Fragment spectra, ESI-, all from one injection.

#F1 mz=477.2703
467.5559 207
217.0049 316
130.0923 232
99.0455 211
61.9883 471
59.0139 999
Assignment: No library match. No formula scored well. The spectrum may be mixed. Observed at 1724 s. CE 30.

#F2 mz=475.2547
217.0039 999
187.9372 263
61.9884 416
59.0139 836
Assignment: Ion formula probably C23H39O10-. This ion alone may not settle the call. Some main peaks are unassigned, so the spectrum may be mixed. The spectrum may be mixed. Observed at 1724 s. CE 30.

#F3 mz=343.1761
207.1799 278
194.9317 276
127.9950 304
118.9212 288
87.0087 367 C3H3O3-
59.0139 999 C2H3O2-
Assignment: The ion is C17H27O7-. This scan alone may not settle the call. The spectrum may be mixed. Observed at 1724 s. CE 30.

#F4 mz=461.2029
147.1428 218
121.0300 251 C7H5O2-
113.0610 229 C6H9O2-
97.0663 225 C6H9O-
61.9885 241
59.0139 999 C2H3O2-
Assignment: Ion formula probably C21H33O11-. This scan alone may not settle the call. The spectrum may be mixed. Observed at 1724 s. CE 30.

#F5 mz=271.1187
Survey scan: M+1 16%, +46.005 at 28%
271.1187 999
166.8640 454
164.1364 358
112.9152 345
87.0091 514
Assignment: The ion is C13H19O6-. This scan alone may not settle the call. Observed at 1725 s. CE 30.

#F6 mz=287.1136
287.1136 377 C13H19O7- precursor
191.7920 183
153.0943 197
87.0090 216 C3H3O3-
59.0140 999 C2H3O2-
57.0344 200 C3H5O-
Assignment: Ion formula probably C13H19O7-. The spectrum may be mixed. Observed at 1725 s. CE 30.

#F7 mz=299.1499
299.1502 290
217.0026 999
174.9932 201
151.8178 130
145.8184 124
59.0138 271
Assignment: Ion formula probably C15H23O6-. This ion alone may not settle the call. Some main peaks are unassigned, so the spectrum may be mixed. The spectrum may be mixed. Observed at 1725 s. CE 30.

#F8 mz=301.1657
301.1681 275 C15H25O6- precursor
176.0305 206
129.0572 201
62.9538 199
61.0175 198
59.0138 999 C2H3O2-
Assignment: Ion formula probably C15H25O6-. The spectrum may be mixed. Observed at 1725 s. CE 30.

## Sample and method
Organism or sample type: Caenorhabditis elegans
Mass spectrometer: Thermo Orbitrap ID-X Tribrid
Study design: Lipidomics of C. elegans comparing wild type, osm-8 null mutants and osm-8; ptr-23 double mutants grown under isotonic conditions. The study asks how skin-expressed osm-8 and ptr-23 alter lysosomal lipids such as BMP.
Sample metadata: method: negative mode lipidomics, C18; medium: NGM plates with OP50, 51 mM NaCl; time: day 1 adult; material: whole worms (day 1 adults); genotype: wild type
Data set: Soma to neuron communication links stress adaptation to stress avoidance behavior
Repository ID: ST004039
